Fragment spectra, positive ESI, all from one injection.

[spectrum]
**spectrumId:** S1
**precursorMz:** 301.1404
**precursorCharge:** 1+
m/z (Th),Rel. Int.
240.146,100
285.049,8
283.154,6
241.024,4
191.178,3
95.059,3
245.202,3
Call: Composition C16H22NaO4+; not identified further. Another ion of the same compound would help confirm this. Much of the strong signal is not assigned to this ion. Eluted at 389 s.

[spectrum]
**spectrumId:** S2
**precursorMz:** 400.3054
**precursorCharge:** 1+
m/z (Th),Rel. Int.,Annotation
271.154,100,C14H23O5+
199.073,36,
165.092,29,
121.065,23,C8H9O+
200.076,21,
340.252,19,
133.086,16,
129.055,15,C6H9O3+
122.081,14,C4H12NO3+
361.218,11,
204.958,10,
135.054,10,
233.201,10,
228.959,10,
Call: Tentative composition C22H42NO5+. This scan alone may not settle the call. Eluted at 380 s.
Structure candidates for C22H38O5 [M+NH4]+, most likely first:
  misoprostol, CCCCC(C)(O)CC=CC1C(O)CC(=O)C1CCCCCCC(=O)OC, p=21%
  not listed, p=79%

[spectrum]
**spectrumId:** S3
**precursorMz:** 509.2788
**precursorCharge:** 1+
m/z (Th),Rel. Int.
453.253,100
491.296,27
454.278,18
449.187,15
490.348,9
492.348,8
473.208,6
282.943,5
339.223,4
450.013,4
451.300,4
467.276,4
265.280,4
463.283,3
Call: Tentative composition C29H43NaO4P+. Another ion of the same compound would help confirm this. Eluted at 327 s.

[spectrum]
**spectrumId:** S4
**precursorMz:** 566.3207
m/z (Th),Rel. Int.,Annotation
507.249,100,C25H41NaO7P+ (loss of C3H9N)
146.982,57,C2H5NaO4P+
383.256,26,
566.322,21,C28H50NNaO7P+ (precursor)
361.274,17,C23H37O3+
Call: Likely the lipid LPC 20:4 (C28H50NO7P, [M+Na]+). Eluted at 391 s.

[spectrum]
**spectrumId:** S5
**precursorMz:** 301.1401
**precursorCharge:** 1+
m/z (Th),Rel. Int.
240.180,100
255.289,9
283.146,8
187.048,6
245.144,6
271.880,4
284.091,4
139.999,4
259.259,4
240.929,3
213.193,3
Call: Tentative composition C16H22NaO4+. This scan alone may not settle the call. Eluted at 417 s.

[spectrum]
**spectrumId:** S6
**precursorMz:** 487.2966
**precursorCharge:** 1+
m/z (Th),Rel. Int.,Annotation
375.172,100,C21H28O4P+
319.109,18,C17H20O4P+
431.235,16,C25H36O4P+ (loss of C4H8)
Call: [M+H]+ of C29H43O4P; best candidate, uncertain: CC(C)(C)c1cc2c(c(C(C)(C)C)c1)OP(=O)(O)Oc1c(cc(C(C)(C)C)cc1C(C)(C)C)C2. Likely class: Organic phosphoric acids and derivatives. Eluted at 344 s.
Structure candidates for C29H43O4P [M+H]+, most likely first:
  CC(C)(C)c1cc2c(c(C(C)(C)C)c1)OP(=O)(O)Oc1c(cc(C(C)(C)C)cc1C(C)(C)C)C2, p=53%
  CC(C)(C)c1ccc2c(C(C)(C)C)c1Cc1c(C(C)(C)C)ccc(c1C(C)(C)C)OP(=O)(O)O2, p=4%
  COP1(=O)Oc2c(cc(C(C)(C)C)cc2C(C)(C)C)-c2cc(C(C)(C)C)cc(C(C)(C)C)c2O1, p=4%
  CC(C)(C)c1cc2c(c(C(C)(C)C)c1)Cc1c(cc(C(C)(C)C)cc1C(C)(C)C)OP(=O)(O)O2, p=4%
  not listed, p=35%

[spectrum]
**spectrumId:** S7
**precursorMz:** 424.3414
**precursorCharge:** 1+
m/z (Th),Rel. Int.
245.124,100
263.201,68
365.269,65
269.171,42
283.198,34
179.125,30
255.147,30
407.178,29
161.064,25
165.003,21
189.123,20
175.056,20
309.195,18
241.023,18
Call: Tentative composition C25H46NO4+. Much of the strong signal is not assigned to this ion. Eluted at 397 s.

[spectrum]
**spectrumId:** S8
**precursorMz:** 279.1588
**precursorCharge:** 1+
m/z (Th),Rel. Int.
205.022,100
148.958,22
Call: Tentative composition C16H23O4+. Much of the strong signal is not assigned to this ion. Eluted at 364 s.

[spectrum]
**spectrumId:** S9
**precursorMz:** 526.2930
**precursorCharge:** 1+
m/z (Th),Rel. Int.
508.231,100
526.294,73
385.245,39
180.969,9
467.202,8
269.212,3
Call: Tentative composition C30H36N7O2+. This scan alone may not settle the call. Eluted at 405 s.

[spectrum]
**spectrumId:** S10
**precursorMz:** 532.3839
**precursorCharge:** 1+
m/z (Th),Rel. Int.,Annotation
133.086,100,
277.217,92,C18H29O2+ (piece *CCOCCOc1ccc(C(C)(C)CC(C)(C)C)cc1)
165.091,50,C10H13O2+
233.190,47,C16H25O+ (piece *CCOc1ccc(C(C)(C)CC(C)(C)C)cc1)
403.233,37,C20H35O8+ (piece *c1ccc(OCCOCCOCCOCCOCCOCCOCCO)cc1)
121.065,32,C8H9O+
177.112,30,
209.118,25,C12H17O3+
515.359,15,C28H51O8+ (loss of NH3)
147.081,14,C10H11O+
321.243,11,
375.173,7,
315.180,7,C16H27O6+
431.235,6,
Call: [M+NH4]+ of C28H50O8, probably CC(C)(C)CC(C)(C)c1ccc(OCCOCCOCCOCCOCCOCCOCCO)cc1. Likely class: Benzene and substituted derivatives. Eluted at 356 s.
Structure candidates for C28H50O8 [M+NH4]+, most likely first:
  CC(C)(C)CC(C)(C)c1ccc(OCCOCCOCCOCCOCCOCCOCCO)cc1, p=73%
  not listed, p=27%

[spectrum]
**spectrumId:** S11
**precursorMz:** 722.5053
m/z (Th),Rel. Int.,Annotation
133.086,100,C6H13O3+
291.232,84,C19H31O2+
247.206,50,C17H27O+
177.112,32,C8H17O4+
165.091,21,C10H13O2+
121.065,13,C8H9O+
147.080,12,C10H11O+
273.221,12,C19H29O+
131.070,9,C6H11O3+
335.257,8,C21H35O3+
209.117,8,C12H17O3+
175.097,7,C8H15O4+
191.106,7,C12H15O2+
149.096,6,C10H13O+
Call: [M+NH4]+ of C37H68O12; a weak lead is CCCCCCCCCc1ccc(OCCOCCOCCOCCOCCOCCOCCOCCOCCOCCOCCO)cc1 or something close to it. Likely class: Phenol ethers. Eluted at 385 s.
Structure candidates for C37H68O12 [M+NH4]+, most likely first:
  CCCCCCCCCc1ccc(OCCOCCOCCOCCOCCOCCOCCOCCOCCOCCOCCO)cc1, p=39%
  CCCCCCC(C)(C)c1ccc(OCCOCCOCCOCCOCCOCCOCCOCCOCCOCCOCCO)cc1, p=5%
  CCC(C)CCC(CC)c1ccc(OCCOCCOCCOCCOCCOCCOCCOCCOCCOCCOCCO)cc1, p=5%
  CCCCCC(C)(CC)c1ccc(OCCOCCOCCOCCOCCOCCOCCOCCOCCOCCOCCO)cc1, p=4%
  not listed, p=47%

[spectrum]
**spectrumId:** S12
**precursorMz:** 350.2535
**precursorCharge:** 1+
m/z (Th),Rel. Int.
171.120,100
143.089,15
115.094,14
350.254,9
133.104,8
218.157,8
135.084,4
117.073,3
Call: Ranked ion formulas (unconfirmed): C18H40NOS2+ (82% of fragment height). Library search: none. Eluted at 429 s.

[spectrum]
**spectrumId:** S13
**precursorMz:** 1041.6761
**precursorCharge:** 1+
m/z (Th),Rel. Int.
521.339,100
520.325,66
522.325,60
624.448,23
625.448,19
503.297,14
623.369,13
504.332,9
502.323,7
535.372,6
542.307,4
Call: Tentative composition C52H101N2O14P2+. The selected precursor is its M+2 isotope peak. Eluted at 415 s.

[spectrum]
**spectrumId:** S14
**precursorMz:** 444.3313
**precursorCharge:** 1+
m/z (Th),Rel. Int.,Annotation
315.180,100,C16H27O6+ (piece *c1ccc(OCCOCCOCCOCCOCCO)cc1)
133.086,53,
165.091,48,C10H13O2+
121.065,34,C8H9O+
277.216,31,
209.117,23,C12H17O3+
233.190,18,C16H25O+ (piece *CCOc1ccc(C(C)(C)CC(C)(C)C)cc1)
427.306,12,C24H43O6+ (loss of NH3)
177.112,12,
147.081,7,C10H11O+
271.154,7,C14H23O5+
227.128,6,C12H19O4+
Call: [M+NH4]+ of C24H42O6, probably CC(C)(C)CC(C)(C)c1ccc(OCCOCCOCCOCCOCCO)cc1. Likely class: Benzene and substituted derivatives. Eluted at 370 s.
Structure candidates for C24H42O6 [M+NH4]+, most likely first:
  CC(C)(C)CC(C)(C)c1ccc(OCCOCCOCCOCCOCCO)cc1, p=71%
  CCCCCC(C)(C)c1ccc(OCCOCCOCCOCCOCCO)cc1, p=4%
  not listed, p=25%

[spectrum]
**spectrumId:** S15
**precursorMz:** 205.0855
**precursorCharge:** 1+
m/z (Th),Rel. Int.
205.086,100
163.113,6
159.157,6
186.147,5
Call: Tentative composition C12H13O3+. Eluted at 417 s.

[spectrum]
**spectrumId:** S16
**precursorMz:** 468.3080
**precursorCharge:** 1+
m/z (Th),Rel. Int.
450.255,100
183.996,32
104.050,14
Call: Composition C22H47NO7P+; not identified further. This scan alone may not settle the call. Much of the strong signal is not assigned to this ion. Eluted at 370 s.

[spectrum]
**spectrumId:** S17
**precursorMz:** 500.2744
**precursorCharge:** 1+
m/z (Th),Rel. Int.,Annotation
457.233,100,C21H39NaO7P+ (loss of C2H5N)
439.222,14,C21H37NaO6P+ (loss of C2H7NO)
337.274,8,C21H37O3+
Call: A weak lead: LPE 18:2, C23H44NO7P, [M+Na]+. Eluted at 423 s.

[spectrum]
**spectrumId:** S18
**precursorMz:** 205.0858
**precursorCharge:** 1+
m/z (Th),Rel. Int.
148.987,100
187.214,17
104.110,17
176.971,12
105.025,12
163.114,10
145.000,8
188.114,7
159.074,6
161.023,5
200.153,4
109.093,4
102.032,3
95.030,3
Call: Tentative composition C12H13O3+. This scan alone may not settle the call. Much of the strong signal is not assigned to this ion. Eluted at 350 s.

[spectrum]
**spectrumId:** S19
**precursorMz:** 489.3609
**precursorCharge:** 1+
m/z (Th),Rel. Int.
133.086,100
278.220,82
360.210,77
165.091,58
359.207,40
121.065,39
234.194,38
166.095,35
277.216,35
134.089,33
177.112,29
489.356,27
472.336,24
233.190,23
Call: Composition C26H50NO7+; not identified further. The selected precursor is its M+1 isotope peak. Eluted at 368 s.

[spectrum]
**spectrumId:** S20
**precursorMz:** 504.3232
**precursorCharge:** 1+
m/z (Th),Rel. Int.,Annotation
375.172,100,C21H28O4P+
431.234,71,C25H36O4P+ (loss of C4H11N)
487.298,22,C29H44O4P+ (loss of NH3)
319.109,6,C17H20O4P+
Call: Tentative composition C29H47NO4P+. Eluted at 343 s.
Structure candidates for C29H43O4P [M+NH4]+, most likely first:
  CC(C)(C)c1cc2c(c(C(C)(C)C)c1)OP(=O)(O)Oc1c(cc(C(C)(C)C)cc1C(C)(C)C)C2, p=47%
  not listed, p=53%

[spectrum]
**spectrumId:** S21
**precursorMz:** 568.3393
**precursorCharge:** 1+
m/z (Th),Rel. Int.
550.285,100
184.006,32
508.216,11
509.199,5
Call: Composition C30H51NO7P+; not identified further. This scan alone may not settle the call. Much of the strong signal is not assigned to this ion. Eluted at 388 s.

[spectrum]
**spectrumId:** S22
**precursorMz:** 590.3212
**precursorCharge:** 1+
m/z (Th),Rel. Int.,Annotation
146.982,100,C2H5NaO4P+
531.248,83,C27H41NaO7P+ (loss of C3H9N)
407.255,50,
385.274,40,C25H37O3+
590.322,7,C30H50NNaO7P+ (precursor)
291.232,6,C19H31O2+
133.086,6,
104.107,3,
247.205,3,
Call: Likely the lipid LPC 22:6 (C30H50NO7P, [M+Na]+). Eluted at 384 s.

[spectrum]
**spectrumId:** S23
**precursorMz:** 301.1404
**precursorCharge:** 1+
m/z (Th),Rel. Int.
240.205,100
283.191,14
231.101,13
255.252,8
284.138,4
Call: Composition C16H22NaO4+; not identified further. Another ion of the same compound would help confirm this. Much of the strong signal is not assigned to this ion. Eluted at 367 s.

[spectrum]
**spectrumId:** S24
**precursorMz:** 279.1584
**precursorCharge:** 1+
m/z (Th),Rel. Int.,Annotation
149.023,100,C8H5O3+
184.073,4,
Call: [M+H]+ of C16H22O4; a weak lead is Dibutyl phthalate, CCCCOC(=O)c1ccccc1C(=O)OCCCC or something close to it. Likely class: Benzene and substituted derivatives. Eluted at 414 s.
Structure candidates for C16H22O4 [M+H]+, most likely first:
  Dibutyl phthalate, CCCCOC(=O)c1ccccc1C(=O)OCCCC, p=51%
  Diisobutyl phthalate, CC(C)COC(=O)c1ccccc1C(=O)OCC(C)C, p=7%
  MEHP, CCCCC(CC)COC(=O)c1ccccc1C(=O)O, p=5%
  not listed, p=37%

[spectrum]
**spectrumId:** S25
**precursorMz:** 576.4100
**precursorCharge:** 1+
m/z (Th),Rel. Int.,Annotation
133.086,100,C6H13O3+
277.216,99,C18H29O2+
233.190,48,C16H25O+
165.091,43,C10H13O2+
177.112,30,C8H17O4+
121.065,27,C8H9O+
209.117,18,C12H17O3+
447.259,16,C22H39O9+
147.081,14,C10H11O+
321.243,12,
559.384,11,C30H55O9+ (loss of NH3)
259.206,7,C18H27O+
191.107,6,C12H15O2+
221.139,5,C10H21O5+
Call: [M+NH4]+ of C30H54O9; best candidate, uncertain: Anapoe-X-114, CC(C)(C)CC(C)(C)c1ccc(OCCOCCOCCOCCOCCOCCOCCOCCO)cc1. Eluted at 348 s.
Structure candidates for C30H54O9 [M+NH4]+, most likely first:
  Anapoe-X-114, CC(C)(C)CC(C)(C)c1ccc(OCCOCCOCCOCCOCCOCCOCCOCCO)cc1, p=61%
  not listed, p=39%

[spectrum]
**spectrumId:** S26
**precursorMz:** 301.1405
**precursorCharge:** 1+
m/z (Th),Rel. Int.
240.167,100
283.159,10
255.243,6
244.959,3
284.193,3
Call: Composition C16H22NaO4+; not identified further. Another ion of the same compound would help confirm this. Much of the strong signal is not assigned to this ion. Eluted at 341 s.

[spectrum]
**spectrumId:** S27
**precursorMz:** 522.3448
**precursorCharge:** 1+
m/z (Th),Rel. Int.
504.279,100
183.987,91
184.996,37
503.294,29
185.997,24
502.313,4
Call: Tentative composition C26H51NO7P+. The selected precursor is its M+2 isotope peak. Eluted at 398 s.

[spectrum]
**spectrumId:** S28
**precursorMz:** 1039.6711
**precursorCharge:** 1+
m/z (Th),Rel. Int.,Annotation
520.340,100,
184.073,98,C5H15NO4P+
104.107,56,C5H14NO+
502.330,18,
258.110,3,
Call: Tentative composition C52H101N2O14P2+. Likely class: Glycerophospholipids. Eluted at 411 s.

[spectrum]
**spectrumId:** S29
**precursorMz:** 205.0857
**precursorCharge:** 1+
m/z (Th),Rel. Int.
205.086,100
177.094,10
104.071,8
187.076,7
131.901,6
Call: Tentative composition C12H13O3+. Eluted at 388 s.

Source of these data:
Source: Homo sapiens
MS platform: LTQ Velos ETD
Material: blood plasma
Method: LC-MS/MS lipidomics positive mode
Clinical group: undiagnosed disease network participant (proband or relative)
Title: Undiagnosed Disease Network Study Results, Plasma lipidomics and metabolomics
